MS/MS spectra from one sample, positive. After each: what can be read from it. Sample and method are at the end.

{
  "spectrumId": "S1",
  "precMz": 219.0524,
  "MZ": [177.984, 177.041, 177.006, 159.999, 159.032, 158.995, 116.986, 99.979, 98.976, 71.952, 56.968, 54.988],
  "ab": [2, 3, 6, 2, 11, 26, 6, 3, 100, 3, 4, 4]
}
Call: Likely metal adduct ion. Observed at 0.1 min.

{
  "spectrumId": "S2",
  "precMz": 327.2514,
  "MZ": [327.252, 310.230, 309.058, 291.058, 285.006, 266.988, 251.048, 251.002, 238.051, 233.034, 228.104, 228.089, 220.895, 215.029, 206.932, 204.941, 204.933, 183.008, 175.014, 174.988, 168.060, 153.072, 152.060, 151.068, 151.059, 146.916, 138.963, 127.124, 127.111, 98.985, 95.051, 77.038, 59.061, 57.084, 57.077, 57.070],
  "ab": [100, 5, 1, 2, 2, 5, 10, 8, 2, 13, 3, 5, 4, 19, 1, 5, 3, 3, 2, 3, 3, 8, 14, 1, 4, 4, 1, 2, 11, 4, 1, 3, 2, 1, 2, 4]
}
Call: Fragments with one fitting formula: 127.124 C7H15N2+, 77.038 C6H5+, 59.061 C2H7N2+, 57.070 C4H9+. No formula scored well. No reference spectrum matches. Observed at 0.2 min.

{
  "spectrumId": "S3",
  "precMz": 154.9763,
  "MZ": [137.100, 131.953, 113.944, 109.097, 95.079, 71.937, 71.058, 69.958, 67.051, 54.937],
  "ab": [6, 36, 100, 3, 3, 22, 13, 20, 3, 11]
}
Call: Likely inorganic or metal-containing ion. Observed at 0.3 min.

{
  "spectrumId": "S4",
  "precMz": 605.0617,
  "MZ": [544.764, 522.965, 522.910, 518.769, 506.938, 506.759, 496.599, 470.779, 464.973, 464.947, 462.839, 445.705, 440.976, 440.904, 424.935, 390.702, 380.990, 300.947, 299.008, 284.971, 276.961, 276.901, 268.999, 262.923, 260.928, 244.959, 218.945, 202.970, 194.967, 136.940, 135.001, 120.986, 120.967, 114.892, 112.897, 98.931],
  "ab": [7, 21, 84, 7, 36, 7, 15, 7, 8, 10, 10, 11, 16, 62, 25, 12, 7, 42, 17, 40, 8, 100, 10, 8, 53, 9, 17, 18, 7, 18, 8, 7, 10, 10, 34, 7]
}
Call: Likely inorganic or metal-containing ion. Observed at 0.4 min.

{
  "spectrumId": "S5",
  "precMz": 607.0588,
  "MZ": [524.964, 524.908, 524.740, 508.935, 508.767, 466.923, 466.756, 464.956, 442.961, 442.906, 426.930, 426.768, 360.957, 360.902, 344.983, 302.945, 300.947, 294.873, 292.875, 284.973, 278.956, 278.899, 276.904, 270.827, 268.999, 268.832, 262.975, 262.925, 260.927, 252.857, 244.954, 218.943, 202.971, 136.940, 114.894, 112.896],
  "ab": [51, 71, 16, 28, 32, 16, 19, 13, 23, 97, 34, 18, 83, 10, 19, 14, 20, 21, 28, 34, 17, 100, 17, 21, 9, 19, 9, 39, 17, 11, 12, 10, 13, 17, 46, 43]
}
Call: Likely inorganic or metal-containing ion. Observed at 0.4 min.

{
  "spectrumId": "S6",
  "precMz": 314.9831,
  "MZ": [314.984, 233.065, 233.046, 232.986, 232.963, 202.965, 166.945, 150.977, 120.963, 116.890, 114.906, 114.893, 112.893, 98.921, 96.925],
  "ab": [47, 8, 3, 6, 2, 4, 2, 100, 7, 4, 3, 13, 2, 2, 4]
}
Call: Likely inorganic or metal-containing ion. Observed at 0.4 min.

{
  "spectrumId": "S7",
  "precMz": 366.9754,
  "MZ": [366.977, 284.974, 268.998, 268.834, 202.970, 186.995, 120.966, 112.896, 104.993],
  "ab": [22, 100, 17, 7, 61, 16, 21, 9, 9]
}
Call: Likely inorganic or metal-containing ion. Observed at 0.4 min.

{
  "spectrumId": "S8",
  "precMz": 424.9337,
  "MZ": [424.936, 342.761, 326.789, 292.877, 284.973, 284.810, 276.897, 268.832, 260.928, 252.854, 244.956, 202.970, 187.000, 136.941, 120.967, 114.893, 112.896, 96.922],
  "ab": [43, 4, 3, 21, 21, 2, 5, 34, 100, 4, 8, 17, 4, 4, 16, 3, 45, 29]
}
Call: Likely inorganic or metal-containing ion. Observed at 0.4 min.

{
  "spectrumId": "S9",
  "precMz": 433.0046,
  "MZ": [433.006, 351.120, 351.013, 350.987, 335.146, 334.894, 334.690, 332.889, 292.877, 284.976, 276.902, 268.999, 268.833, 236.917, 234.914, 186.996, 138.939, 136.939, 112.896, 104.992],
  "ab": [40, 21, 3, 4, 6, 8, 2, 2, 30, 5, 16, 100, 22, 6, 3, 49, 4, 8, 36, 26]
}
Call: Likely inorganic or metal-containing ion. Observed at 0.4 min.

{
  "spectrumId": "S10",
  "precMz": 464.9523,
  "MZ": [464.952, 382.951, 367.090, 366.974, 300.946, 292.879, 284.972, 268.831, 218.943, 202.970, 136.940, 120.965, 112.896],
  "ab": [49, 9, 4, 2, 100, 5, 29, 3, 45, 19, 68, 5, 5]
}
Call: Likely inorganic or metal-containing ion. Observed at 0.4 min.

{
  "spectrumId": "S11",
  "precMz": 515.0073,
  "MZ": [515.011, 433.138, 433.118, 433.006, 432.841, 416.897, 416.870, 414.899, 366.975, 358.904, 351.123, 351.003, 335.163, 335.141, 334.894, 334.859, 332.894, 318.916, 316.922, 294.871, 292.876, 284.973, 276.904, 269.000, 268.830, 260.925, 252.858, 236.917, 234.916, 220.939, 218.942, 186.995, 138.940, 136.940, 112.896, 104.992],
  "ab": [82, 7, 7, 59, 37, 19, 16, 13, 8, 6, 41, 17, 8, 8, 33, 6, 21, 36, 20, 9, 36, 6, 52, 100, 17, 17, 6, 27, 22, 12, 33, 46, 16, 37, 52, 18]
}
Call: Likely inorganic or metal-containing ion. Observed at 0.4 min.

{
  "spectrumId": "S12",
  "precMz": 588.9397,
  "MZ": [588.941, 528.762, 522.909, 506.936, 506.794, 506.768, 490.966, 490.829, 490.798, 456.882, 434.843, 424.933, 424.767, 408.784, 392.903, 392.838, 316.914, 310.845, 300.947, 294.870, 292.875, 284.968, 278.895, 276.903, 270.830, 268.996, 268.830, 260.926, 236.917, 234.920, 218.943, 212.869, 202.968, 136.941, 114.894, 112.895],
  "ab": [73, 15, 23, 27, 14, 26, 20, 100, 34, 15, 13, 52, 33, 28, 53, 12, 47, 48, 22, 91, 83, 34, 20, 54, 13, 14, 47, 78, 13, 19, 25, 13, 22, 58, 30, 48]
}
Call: Likely inorganic or metal-containing ion. Observed at 0.4 min.

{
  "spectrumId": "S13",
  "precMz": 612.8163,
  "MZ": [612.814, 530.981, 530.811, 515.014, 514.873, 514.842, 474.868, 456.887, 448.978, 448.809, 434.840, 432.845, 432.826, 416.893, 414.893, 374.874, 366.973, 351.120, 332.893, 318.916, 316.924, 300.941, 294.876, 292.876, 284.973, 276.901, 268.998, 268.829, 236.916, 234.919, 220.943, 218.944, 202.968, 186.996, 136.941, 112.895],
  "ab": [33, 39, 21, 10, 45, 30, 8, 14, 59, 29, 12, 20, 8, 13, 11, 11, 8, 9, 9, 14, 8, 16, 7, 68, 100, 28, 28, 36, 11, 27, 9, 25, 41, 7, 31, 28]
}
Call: Likely inorganic or metal-containing ion. Observed at 0.4 min.

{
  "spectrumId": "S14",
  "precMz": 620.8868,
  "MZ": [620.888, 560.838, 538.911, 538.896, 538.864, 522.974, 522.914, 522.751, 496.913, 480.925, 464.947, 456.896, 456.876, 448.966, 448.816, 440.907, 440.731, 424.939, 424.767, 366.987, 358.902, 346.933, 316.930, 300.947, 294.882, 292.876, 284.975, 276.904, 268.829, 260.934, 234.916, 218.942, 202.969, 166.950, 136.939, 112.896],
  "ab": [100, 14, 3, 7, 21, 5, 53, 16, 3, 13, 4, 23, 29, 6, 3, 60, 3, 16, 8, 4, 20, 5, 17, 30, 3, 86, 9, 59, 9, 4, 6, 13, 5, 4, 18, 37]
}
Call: Likely inorganic or metal-containing ion. Observed at 0.4 min.

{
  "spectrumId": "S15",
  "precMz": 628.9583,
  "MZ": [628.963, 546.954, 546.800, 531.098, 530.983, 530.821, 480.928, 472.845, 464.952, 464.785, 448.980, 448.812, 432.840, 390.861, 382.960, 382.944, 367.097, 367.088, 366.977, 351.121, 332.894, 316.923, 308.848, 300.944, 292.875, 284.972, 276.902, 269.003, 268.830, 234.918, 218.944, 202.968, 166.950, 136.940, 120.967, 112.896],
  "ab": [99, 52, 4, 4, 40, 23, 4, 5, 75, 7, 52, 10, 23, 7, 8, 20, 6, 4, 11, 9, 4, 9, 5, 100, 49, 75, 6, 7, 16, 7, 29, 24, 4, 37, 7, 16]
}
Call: Likely inorganic or metal-containing ion. Observed at 0.4 min.

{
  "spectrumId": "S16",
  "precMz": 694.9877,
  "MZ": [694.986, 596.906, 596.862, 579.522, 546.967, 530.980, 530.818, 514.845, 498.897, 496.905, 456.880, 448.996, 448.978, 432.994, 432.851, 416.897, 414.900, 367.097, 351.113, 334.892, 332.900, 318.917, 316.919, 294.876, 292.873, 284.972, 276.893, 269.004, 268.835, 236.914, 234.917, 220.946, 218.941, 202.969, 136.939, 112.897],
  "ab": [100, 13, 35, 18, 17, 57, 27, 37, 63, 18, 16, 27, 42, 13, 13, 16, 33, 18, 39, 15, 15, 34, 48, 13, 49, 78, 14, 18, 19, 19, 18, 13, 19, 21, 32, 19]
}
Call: Likely inorganic or metal-containing ion. Observed at 0.4 min.

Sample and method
Organism: Homo sapiens
Study design: Human vitreous was collected during surgery from patients with different eye diseases and profiled for amino acids and lipids. The design compares diagnosis groups: epiretinal membrane, proliferative diabetic retinopathy and retinal detachment. No treatments were applied.
Material: vitreous body
Clinical group: epiretinal membrane
Method: positive mode
Project: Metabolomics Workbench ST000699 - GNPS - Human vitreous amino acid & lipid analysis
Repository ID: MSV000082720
